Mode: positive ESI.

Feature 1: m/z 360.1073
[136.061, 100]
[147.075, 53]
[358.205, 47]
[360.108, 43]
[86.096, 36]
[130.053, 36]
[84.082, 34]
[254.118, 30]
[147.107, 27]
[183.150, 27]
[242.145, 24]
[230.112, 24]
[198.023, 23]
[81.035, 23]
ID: Best ion formula, uncertain: C12H19N5O6P+. This scan alone may not settle the call. Retention 103 s.

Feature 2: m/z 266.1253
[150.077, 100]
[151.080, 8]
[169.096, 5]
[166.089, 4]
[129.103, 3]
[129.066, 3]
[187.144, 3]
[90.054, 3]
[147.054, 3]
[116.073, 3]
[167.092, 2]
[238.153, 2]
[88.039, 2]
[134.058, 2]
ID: Best ion formula, uncertain: C11H16N5O3+. This scan alone may not settle the call. Retention 104 s.
Fragment ions: 150.077: C6H8N5+ (loss of C5H8O3) | 169.096: C8H13N2O2+ (loss of C3H3N3O)
Chance of each structure for C11H15N5O3 [M+H]+: N6-Methyl-deoxyadenosine, CNc1ncnc2c1ncn2C1CC(O)C(CO)O1, p=0.19 | 2-(hydroxymethyl)-5-(6-imino-1-methylpurin-9-yl)oxolan-3-ol, Cn1cnc2c(ncn2C2CC(O)C(CO)O2)c1=N, p=0.06 | 2-(hydroxymethyl)-5-(6-imino-3-methylpurin-9-yl)oxolan-3-ol, Cn1cnc(=N)c2ncn(C3CC(O)C(CO)O3)c21, p=0.05 | not listed, p=0.70

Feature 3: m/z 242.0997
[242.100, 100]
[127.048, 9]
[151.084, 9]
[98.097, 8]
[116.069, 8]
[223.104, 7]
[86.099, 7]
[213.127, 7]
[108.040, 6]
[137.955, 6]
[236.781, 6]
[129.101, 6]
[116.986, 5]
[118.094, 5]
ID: The ion is C9H17NNaO5+. Another ion of the same compound would help confirm this. Retention 103 s.

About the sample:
Organism or sample type: Mus musculus
MS platform: maXis
Study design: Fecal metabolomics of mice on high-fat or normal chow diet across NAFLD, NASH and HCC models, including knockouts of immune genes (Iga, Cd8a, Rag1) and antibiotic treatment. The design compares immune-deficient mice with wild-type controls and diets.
Run details: extract: ethanol-water (9:1); treatment: normal chow diet; material: feces; antibiotics: none; method: reverse phase C18, ESI positive, maXis Impact HD; genotype: wild type; strain: C57Bl/6; time: 6 months
Project: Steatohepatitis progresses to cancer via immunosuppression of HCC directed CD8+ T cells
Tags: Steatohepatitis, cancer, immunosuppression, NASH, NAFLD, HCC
